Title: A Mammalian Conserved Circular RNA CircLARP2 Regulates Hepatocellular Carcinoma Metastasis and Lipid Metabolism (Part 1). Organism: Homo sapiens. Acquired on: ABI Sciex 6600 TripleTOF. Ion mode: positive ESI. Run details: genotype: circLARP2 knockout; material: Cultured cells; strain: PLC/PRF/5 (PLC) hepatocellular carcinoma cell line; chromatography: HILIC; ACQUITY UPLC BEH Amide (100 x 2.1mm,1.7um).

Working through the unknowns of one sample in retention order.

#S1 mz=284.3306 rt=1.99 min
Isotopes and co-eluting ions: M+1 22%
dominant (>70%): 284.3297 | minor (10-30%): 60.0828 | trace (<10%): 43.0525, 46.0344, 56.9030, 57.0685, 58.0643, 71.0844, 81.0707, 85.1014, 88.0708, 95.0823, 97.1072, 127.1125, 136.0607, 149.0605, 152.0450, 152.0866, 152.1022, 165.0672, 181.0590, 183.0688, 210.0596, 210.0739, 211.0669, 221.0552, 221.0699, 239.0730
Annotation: Composition C19H42N+; not identified further.

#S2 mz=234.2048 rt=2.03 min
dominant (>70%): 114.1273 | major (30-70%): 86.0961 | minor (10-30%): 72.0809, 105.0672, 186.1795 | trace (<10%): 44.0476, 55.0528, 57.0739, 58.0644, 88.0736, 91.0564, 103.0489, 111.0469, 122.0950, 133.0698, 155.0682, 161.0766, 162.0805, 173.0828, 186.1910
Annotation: Likely formula C12H27NO3 ([M+H]+, ion C12H28NO3+). A better scan would help confirm this. Confidence 0.71.
Possible structures for C12H27NO3 [M+H]+ (probability): N,N-bis(2-hydroxyethyl)octan-1-amine oxide, CCCCCCCC[N+]([O-])(CCO)CCO: 0.42; CCCCC(CC)C[N+]([O-])(CCO)CCO (in silico): 0.03; none of these: 0.55
Fragment ions: m/z 114.1273 C7H16N+; m/z 86.0961 C5H12N+; m/z 72.0809 C4H10N+

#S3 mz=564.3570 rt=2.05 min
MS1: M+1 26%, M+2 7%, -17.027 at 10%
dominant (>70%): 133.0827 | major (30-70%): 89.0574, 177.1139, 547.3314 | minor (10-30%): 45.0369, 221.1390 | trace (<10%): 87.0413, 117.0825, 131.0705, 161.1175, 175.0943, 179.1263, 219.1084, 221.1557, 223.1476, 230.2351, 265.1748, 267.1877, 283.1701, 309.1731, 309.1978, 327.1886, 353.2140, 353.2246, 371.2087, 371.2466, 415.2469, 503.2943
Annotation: Composition C24H54NO13+; not identified further. This ion alone may not settle the call. Some main peaks are unassigned, so the spectrum may be mixed.

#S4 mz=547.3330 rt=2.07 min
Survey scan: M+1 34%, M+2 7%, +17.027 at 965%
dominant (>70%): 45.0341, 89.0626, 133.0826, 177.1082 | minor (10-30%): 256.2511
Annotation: Composition C24H51O13+; not identified further. A better scan would help confirm this. Some main peaks are unassigned, so the spectrum may be mixed.

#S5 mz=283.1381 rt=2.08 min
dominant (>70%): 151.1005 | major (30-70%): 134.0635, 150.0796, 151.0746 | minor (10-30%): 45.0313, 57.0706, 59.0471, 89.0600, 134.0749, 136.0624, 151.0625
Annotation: Low-mass fragments fit 89.0600 C4H9O2+, 57.0706 C4H9+. No confident formula. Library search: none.

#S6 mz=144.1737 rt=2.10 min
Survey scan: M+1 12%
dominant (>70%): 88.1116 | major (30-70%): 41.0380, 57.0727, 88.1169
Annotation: Best ion formula, uncertain: C9H22N+. Confidence 0.70.
Fragment ions: m/z 88.1116 C5H14N+ (C4H8 lost); m/z 41.0380 C3H5+

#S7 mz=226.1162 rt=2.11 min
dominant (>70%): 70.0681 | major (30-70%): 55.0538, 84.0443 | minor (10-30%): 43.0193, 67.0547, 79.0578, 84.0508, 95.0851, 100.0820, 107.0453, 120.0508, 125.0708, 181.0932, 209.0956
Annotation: Low-mass fragments fit 84.0443 C4H6NO+, 67.0547 C5H7+, 55.0538 C4H7+. No confident formula. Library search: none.

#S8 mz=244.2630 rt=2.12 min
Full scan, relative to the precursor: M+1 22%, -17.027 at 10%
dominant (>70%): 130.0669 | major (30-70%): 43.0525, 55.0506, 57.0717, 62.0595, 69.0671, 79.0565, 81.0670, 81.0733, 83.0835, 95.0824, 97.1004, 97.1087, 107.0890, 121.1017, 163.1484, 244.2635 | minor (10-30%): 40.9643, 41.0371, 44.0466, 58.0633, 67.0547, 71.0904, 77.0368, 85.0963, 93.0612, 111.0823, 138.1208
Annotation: Best ion formula, uncertain: C15H34NO+. A better scan would help confirm this. Some main peaks are unassigned, so the spectrum may be mixed.

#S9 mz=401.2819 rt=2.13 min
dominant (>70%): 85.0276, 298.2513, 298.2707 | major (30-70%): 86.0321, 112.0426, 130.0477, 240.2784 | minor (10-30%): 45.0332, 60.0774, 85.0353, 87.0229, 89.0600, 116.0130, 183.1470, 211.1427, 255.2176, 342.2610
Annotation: Low-mass fragments fit 89.0600 C4H9O2+, 45.0332 C2H5O+. Candidate ion formulas, none certain: C21H41N2O3S+, score 0.11. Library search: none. The spectrum may be mixed.

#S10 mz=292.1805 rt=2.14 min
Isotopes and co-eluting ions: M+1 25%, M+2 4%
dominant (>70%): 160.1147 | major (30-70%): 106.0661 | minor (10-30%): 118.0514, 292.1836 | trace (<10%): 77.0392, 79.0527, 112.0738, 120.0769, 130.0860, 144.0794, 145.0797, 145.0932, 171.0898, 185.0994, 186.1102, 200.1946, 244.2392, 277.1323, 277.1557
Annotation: Best ion formula, uncertain: C19H22N3+. A better scan would help confirm this. Some main peaks are unassigned, so the spectrum may be mixed.

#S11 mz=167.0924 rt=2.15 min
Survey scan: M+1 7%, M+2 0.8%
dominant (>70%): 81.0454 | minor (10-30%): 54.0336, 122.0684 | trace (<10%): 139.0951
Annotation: [M+H]+ of C7H10N4O; best candidate, uncertain: 4-amino-5-formamidomethyl-2-methylpyrimidine, Cc1ncc(CNC=O)c(N)n1. Confidence 0.66.
Possible structures for C7H10N4O [M+H]+ (probability): 4-amino-5-formamidomethyl-2-methylpyrimidine, Cc1ncc(CNC=O)c(N)n1: 0.66; none of these: 0.34
Fragment ions: m/z 81.0454 C4H5N2+ (C3H6N2O lost); m/z 54.0336 C3H4N+

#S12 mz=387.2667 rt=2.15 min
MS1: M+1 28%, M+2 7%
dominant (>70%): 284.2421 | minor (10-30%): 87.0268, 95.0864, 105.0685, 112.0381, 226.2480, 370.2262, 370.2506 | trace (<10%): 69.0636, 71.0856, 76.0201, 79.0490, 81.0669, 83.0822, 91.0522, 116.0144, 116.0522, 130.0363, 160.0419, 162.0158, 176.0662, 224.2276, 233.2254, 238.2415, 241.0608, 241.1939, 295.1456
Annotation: Low-mass fragments fit 95.0864 C7H11+, 71.0856 C5H11+. Candidate ion formulas, none certain: C20H39N2O3S+, score 0.27. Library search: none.

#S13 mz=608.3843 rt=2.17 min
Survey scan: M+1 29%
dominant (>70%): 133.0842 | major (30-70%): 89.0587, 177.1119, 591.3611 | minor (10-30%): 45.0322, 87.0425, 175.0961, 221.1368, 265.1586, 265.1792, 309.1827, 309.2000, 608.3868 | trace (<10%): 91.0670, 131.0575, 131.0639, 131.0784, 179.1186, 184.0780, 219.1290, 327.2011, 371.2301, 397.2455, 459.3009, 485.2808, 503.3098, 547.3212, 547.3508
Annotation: [M+NH4]+ of C26H54O14, probably HO-PEG13-OH, OCCOCCOCCOCCOCCOCCOCCOCCOCCOCCOCCOCCOCCO. Confidence 0.81.
Possible structures for C26H54O14 [M+NH4]+ (probability): HO-PEG13-OH, OCCOCCOCCOCCOCCOCCOCCOCCOCCOCCOCCOCCOCCO: 0.81; none of these: 0.19
Fragment ions: m/z 608.3868 precursor; m/z 591.3611 C26H55O14+ (NH3 lost); m/z 371.2301 C16H35O9+; m/z 327.2011 C14H31O8+; m/z 309.1827 C21H25O2+; m/z 265.1792 C16H25O3+; m/z 265.1586 C19H21O+; m/z 221.1368 C10H21O5+; m/z 177.1119 C8H17O4+; m/z 175.0961 C8H15O4+; m/z 133.0842 C6H13O3+; m/z 89.0587 C4H9O2+; m/z 87.0425 C4H7O2+; m/z 45.0322 C2H5O+

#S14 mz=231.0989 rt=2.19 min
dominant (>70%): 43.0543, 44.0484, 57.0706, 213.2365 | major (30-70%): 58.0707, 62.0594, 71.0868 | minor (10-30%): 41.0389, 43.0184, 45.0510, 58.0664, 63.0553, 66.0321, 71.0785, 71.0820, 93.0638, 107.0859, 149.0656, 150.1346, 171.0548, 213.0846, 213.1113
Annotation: Low-mass fragments fit 107.0859 C8H11+, 71.0868 C5H11+, 62.0594 C2H8NO+, 58.0664 C3H8N+, 57.0706 C4H9+, 44.0484 C2H6N+, 43.0543 C3H7+, 43.0184 C2H3O+, 41.0389 C3H5+. No confident formula. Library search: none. The spectrum may be mixed.

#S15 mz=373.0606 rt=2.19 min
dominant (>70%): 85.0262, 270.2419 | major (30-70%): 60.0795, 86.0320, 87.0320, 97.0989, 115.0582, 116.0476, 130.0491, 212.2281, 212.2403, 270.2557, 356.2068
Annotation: Composition C16H18KN2O4S+; not identified further. This ion alone may not settle the call. Some main peaks are unassigned, so the spectrum may be mixed.

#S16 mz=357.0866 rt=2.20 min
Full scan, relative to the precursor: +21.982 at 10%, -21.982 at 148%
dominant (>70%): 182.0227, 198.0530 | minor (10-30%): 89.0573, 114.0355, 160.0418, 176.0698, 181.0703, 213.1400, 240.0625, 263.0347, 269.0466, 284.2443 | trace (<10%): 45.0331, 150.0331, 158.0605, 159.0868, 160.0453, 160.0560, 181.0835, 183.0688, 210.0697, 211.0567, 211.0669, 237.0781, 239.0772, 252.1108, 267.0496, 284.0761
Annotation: [M+Na]+ of C16H18N2O4S; a weak lead is Penicillin G, CC1(C)SC2C(NC(=O)Cc3ccccc3)C(=O)N2C1C(=O)O or something close to it. Class: Peptidomimetics. Confidence 0.56.
Possible structures for C16H18N2O4S [M+Na]+ (probability): Penicillin G, CC1(C)SC2C(NC(=O)Cc3ccccc3)C(=O)N2C1C(=O)O: 0.56; Cc1ccc(C(=O)NC2C(=O)N3C2SC(C)(C)C3C(=O)O)cc1: 0.08; none of these: 0.36
Fragment ions: m/z 240.0625 C12H11NNaO3+; m/z 239.0772 C12H12N2NaO2+; m/z 213.1400 C14H17N2+; m/z 211.0669 C7H12N2NaO4+; m/z 181.0835 C8H14NaO3+; m/z 176.0698 C10H10NO2+; m/z 160.0418 C6H10NO2S+; m/z 45.0331 C2H5O+

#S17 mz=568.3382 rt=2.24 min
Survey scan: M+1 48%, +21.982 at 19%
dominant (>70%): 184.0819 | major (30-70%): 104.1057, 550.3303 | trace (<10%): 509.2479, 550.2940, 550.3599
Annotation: Best ion formula, uncertain: C30H51NO7P+.

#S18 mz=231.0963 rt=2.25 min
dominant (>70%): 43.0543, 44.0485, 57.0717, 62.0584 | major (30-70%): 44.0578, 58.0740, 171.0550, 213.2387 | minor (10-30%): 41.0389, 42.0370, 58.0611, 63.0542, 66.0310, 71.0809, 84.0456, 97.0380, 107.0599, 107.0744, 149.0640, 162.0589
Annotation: Low-mass fragments fit 44.0485 C2H6N+, 43.0543 C3H7+, 41.0389 C3H5+. No confident formula. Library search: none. The spectrum may be mixed.

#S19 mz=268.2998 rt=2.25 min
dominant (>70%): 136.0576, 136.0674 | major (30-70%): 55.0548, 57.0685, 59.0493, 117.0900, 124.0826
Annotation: Best ion formula, uncertain: C18H38N+. A better scan would help confirm this. Some main peaks are unassigned, so the spectrum may be mixed. The spectrum may be mixed.
